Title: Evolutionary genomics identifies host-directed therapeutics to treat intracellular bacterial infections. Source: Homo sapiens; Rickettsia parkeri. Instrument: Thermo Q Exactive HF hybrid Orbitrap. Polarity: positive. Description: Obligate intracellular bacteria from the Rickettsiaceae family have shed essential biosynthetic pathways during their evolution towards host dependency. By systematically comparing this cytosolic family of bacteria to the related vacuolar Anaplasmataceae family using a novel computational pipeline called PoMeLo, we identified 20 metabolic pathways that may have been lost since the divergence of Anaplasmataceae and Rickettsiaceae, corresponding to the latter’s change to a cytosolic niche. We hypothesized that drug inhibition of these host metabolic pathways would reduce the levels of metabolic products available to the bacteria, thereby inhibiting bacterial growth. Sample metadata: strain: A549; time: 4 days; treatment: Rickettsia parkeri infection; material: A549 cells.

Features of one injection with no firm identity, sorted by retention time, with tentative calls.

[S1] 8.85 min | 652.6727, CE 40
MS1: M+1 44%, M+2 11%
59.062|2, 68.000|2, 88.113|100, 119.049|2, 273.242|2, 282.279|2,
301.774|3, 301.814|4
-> By mass alone: 88.113 C5H14N+. Tentative formulas, best first: C41H86N3O2+ (54% of fragment height).

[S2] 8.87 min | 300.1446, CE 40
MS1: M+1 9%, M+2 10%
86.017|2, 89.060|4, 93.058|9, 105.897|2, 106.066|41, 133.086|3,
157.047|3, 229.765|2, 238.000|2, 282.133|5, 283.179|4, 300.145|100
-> Tentative formulas, best first: C14H22NO6+ (46% of fragment height). Top candidate: [M+H]+ of C14H21NO6. If C14H22NO6+: fragments: 133.086 C6H13O3+, 106.066 C7H8N+, 89.060 C4H9O2+.

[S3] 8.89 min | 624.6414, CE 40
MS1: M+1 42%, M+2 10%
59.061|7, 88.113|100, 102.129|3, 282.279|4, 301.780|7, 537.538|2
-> By mass alone: 88.113 C5H14N+. Tentative formulas, best first: C39H82N3O2+ (65% of fragment height).

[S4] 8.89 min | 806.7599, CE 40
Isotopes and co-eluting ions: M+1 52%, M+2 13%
57.071|6 "C4H9+", 74.097|3, 85.102|31 "C6H13+", 88.113|3, 102.128|100, 301.795|3,
510.971|2, 592.482|2
-> Ion formula probably C51H100NO5+.

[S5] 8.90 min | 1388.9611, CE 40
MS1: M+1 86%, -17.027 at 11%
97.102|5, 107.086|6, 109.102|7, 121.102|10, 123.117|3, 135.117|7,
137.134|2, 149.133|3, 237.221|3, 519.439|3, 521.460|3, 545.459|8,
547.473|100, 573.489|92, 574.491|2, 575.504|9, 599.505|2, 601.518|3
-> Ion formula probably C75H140NO17P2+. Another ion of the same compound would help confirm this. Much of the strong signal is not assigned to this ion.

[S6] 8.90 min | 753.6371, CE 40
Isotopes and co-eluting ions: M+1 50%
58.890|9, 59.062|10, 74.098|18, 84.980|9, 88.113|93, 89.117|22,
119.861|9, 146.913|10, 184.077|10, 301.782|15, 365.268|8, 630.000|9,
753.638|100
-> Composition C47H86NaO5+; not identified further. Another ion of the same compound would help confirm this. Much of the strong signal is not assigned to this ion.

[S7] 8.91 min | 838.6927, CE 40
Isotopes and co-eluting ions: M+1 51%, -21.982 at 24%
59.985|7, 67.055|68 "C5H7+", 69.071|47 "C5H9+", 71.086|27 "C5H11+", 79.055|40 "C6H7+", 81.071|66 "C6H9+",
83.087|20 "C6H11+", 85.102|18 "C6H13+", 88.113|26, 91.055|37 "C7H7+", 93.071|38 "C7H9+", 95.086|65 "C7H11+",
97.102|14 "C7H13+", 105.071|22 "C8H9+", 107.086|15 "C8H11+", 109.102|20 "C8H13+", 111.081|12 "C7H11O+", 117.071|15 "C9H9+",
121.102|34 "C9H13+", 123.117|12 "C9H15+", 131.086|17 "C10H11+", 133.102|10 "C10H13+", 135.118|14 "C10H15+", 145.102|8 "C11H13+",
257.210|19, 301.788|42, 307.337|8 "C22H43+", 311.238|11 "C22H31O+", 394.796|9, 493.426|100,
549.486|9, 567.439|15
-> Composition C53H92NO6+; not identified further.

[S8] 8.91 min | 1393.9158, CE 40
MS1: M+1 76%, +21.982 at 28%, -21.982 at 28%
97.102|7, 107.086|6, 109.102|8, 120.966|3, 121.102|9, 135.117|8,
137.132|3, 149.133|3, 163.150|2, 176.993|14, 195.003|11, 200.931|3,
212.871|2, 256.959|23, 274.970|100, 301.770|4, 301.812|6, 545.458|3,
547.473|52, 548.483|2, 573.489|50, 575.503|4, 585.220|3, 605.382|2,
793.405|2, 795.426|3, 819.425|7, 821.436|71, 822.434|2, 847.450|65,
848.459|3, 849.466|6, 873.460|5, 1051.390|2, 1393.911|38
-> Tentatively the lipid CL 66:5 (C75H136O17P2, [M+Na]+). Much of the strong signal is not assigned to this ion.

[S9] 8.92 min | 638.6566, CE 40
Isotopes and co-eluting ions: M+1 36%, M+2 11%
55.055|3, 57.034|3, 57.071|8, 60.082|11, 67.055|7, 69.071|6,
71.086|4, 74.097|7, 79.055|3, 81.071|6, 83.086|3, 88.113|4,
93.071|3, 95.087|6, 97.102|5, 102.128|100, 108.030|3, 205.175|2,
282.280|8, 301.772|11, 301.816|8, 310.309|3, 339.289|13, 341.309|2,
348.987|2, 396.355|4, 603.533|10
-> By mass alone: 102.128 C6H16N+, 95.087 C7H11+, 81.071 C6H9+, 74.097 C4H12N+, 69.071 C5H9+, 67.055 C5H7+, 60.082 C3H10N+. Tentative formulas, best first: C40H84N3O2+ (61% of fragment height).

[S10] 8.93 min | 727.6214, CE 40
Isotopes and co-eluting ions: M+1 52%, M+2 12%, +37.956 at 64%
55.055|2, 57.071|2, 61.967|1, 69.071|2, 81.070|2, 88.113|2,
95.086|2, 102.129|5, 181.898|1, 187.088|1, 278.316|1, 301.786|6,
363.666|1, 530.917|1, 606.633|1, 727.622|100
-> Composition C45H84NaO5+; not identified further. Another ion of the same compound would help confirm this.

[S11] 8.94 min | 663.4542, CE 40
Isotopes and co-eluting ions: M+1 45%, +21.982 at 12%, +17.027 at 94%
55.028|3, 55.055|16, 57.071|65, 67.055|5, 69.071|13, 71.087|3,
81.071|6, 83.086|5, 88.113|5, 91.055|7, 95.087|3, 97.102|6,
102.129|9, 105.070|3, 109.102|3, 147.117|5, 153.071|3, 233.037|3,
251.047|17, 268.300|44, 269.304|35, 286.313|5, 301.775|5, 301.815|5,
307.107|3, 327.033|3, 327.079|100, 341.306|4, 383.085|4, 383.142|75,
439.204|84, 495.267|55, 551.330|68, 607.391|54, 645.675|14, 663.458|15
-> By mass alone: 102.129 C6H16N+, 97.102 C7H13+, 91.055 C7H7+, 88.113 C5H14N+, 83.086 C6H11+, 81.071 C6H9+, 69.071 C5H9+, 57.071 C4H9+, 55.055 C4H7+.

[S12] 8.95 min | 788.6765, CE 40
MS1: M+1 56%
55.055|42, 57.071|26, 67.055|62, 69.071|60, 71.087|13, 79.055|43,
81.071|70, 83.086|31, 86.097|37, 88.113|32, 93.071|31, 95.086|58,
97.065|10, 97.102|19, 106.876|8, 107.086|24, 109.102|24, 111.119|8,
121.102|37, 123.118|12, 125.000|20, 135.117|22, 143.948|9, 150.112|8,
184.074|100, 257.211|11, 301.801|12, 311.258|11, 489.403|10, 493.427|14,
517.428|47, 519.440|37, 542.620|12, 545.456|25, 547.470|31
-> By mass alone: 135.117 C10H15+, 123.118 C9H15+, 121.102 C9H13+, 109.102 C8H13+, 107.086 C8H11+, 97.102 C7H13+, 97.065 C6H9O+, 95.086 C7H11+, 93.071 C7H9+, 88.113 C5H14N+, 86.097 C5H12N+, 83.086 C6H11+, 81.071 C6H9+, 79.055 C6H7+, 69.071 C5H9+, 67.055 C5H7+, 55.055 C4H7+.

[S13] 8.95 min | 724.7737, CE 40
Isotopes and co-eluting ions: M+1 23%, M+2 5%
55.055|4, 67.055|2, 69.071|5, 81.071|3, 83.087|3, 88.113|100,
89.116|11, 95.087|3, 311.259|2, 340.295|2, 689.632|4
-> By mass alone: 88.113 C5H14N+, 69.071 C5H9+.

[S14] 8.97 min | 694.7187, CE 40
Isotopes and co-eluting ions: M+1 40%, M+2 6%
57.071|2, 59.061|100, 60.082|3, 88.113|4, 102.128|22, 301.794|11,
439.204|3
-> Tentative formulas, best first: C44H92N3O2+ (67% of fragment height). If C44H92N3O2+: assigned ions: 102.128 C6H16N+, 59.061 C2H7N2+.

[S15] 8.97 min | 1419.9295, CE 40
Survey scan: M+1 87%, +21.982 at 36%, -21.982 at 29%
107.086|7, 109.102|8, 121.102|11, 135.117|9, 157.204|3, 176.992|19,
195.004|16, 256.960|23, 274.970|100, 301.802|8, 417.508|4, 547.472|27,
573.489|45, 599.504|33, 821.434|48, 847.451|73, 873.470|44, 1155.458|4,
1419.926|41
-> Ion formula probably C77H138NaO17P2+. Much of the strong signal is not assigned to this ion.

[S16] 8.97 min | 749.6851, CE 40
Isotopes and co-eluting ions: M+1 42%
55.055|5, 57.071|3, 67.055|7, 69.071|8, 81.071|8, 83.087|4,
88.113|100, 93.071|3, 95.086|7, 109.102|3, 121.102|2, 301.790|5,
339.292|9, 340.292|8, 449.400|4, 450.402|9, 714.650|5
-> Composition C47H90NO5+; not identified further. The selected precursor is its M+1 isotope peak.
